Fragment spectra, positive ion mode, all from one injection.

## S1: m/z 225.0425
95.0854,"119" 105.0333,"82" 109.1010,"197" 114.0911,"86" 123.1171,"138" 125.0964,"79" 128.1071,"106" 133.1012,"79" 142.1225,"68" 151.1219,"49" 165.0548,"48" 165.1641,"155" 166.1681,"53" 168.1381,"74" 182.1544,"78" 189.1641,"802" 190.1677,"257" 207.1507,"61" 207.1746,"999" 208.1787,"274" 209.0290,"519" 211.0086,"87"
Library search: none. No formula scored well. Retention time: 21.2 min.

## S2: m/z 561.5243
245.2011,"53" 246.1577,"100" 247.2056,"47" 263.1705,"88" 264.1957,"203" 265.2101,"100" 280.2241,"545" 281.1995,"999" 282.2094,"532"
Ion formula probably C36H67N2O2+. The selected precursor is its M+2 isotope peak. Retention time: 21.2 min.

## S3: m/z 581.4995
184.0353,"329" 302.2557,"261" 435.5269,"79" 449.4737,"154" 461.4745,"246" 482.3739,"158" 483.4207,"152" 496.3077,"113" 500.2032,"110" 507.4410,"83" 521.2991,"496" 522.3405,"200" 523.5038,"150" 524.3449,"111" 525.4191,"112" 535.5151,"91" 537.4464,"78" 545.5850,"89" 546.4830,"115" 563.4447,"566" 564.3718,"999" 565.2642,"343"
Ion formula probably C36H66N2NaO2+. This ion alone may not settle the call. Much of the strong signal is not assigned to this ion. Retention time: 21.3 min.

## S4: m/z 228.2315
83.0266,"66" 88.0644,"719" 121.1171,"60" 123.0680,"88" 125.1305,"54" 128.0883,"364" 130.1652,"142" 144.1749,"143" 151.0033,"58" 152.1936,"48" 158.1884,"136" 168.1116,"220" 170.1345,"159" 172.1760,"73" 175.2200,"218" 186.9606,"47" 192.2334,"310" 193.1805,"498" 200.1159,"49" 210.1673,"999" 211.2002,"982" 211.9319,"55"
Ion formula probably C14H30NO+. A better scan would help confirm this. Much of the strong signal is not assigned to this ion. Retention time: 21.4 min.

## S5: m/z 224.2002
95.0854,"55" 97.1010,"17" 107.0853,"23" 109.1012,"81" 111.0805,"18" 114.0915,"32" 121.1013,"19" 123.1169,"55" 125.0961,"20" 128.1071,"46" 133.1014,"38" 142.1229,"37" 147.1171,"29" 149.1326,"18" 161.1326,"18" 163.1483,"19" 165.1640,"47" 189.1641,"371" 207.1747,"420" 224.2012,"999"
Tentatively the lipid FA 14:2 amide (C14H25NO, [M+H]+). Retention time: 21.4 min.
Peak formulas, by exact mass: 95.0854 C7H11+; 97.1010 C7H13+; 107.0853 C8H11+; 109.1012 C8H13+; 111.0805 C7H11O+; 114.0915 C6H12NO+; 121.1013 C9H13+; 123.1169 C9H15+; 125.0961 C8H13O+; 128.1071 C7H14NO+; 142.1229 C8H16NO+; 147.1171 C11H15+; 149.1326 C11H17+; 161.1326 C12H17+; 163.1483 C12H19+; 165.1640 C12H21+; 189.1641 C14H21+; 207.1747 C14H23O+; 224.2012 precursor

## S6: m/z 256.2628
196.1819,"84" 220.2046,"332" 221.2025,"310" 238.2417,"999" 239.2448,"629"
Ion formula probably C16H34NO+. Much of the strong signal is not assigned to this ion. Retention time: 21.4 min.

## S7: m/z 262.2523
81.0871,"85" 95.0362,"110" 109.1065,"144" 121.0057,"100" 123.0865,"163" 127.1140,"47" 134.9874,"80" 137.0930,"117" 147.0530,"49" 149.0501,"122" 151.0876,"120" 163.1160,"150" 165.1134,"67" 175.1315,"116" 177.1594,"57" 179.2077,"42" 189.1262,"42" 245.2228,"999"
Ion formula probably C18H32N+. Much of the strong signal is not assigned to this ion. Retention time: 21.5 min.

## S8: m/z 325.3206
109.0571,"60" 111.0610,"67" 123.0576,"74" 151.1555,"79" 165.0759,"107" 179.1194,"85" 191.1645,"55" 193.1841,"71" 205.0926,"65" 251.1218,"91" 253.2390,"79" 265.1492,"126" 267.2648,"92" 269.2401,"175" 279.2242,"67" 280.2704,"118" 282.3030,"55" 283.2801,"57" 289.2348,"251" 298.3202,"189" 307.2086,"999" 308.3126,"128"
Ion formula probably C20H41N2O+. A better scan would help confirm this. Much of the strong signal is not assigned to this ion. Retention time: 21.5 min.

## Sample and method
Source: Homo sapiens
Acquired on: LTQ Orbitrap Velos
Preparation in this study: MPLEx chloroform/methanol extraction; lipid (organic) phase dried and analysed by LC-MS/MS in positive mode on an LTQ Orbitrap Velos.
Time: 12 hours
Material: Calu-3 2B4 cells
Method: lipidomics, positive mode
Treatment: MERS-CoV expressing RFP infection
Title: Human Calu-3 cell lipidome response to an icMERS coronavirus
